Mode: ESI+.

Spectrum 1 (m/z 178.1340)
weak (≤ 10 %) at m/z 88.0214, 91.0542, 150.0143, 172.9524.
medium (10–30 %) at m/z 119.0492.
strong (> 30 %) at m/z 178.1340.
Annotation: Ion formula probably C10H16N3+. RT 169 s.

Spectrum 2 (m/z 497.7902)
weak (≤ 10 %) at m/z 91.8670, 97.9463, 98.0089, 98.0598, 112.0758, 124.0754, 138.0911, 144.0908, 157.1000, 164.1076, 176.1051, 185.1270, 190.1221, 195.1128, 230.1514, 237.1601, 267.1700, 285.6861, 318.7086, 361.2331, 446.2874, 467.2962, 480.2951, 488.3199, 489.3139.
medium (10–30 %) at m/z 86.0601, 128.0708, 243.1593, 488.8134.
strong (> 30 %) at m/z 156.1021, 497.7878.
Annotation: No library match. No confident formula. By mass alone: 164.1076 C10H14NO+, 156.1021 C8H14NO2+, 128.0708 C6H10NO2+, 124.0754 C7H10NO+, 112.0758 C6H10NO+, 98.0598 C5H8NO+, 86.0601 C4H8NO+. RT 220 s.

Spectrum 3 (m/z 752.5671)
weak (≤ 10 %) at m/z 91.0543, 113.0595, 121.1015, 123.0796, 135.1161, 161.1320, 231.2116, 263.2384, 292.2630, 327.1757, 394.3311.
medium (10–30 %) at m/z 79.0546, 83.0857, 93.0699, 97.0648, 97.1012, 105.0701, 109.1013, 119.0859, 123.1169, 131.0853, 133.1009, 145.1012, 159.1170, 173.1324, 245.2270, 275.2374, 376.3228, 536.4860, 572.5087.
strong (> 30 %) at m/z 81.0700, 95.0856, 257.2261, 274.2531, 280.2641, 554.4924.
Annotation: Likely the lipid HexCer 37:4;O3 (C43H77NO9, [M+H]+). RT 609 s.
Peak formulas, by exact mass: 554.4924: C37H64NO2+ | 394.3311: C24H44NO3+ | 376.3228: C24H42NO2+ | 327.1757: C24H23O+ | 292.2630: C19H34NO+ | 280.2641: C18H34NO+ | 275.2374: C19H31O+ | 274.2531: C19H32N+ | 257.2261: C19H29+ | 245.2270: C18H29+ | 231.2116: C17H27+ | 173.1324: C13H17+ | 161.1320: C12H17+ | 159.1170: C12H15+ | 145.1012: C11H13+ | 135.1161: C10H15+ | 133.1009: C10H13+ | 131.0853: C10H11+ | 123.1169: C9H15+ | 121.1015: C9H13+ | 119.0859: C9H11+ | 113.0595: C6H9O2+ | 109.1013: C8H13+ | 105.0701: C8H9+ | 97.1012: C7H13+ | 97.0648: C6H9O+ | 95.0856: C7H11+ | 93.0699: C7H9+ | 91.0543: C7H7+ | 83.0857: C6H11+ | 81.0700: C6H9+ | 79.0546: C6H7+

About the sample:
Organism listed for the study: Coral
Acquired on: Q Exactive
Study: Coral Organelles
Keywords: Coral, non-targted metabolomics
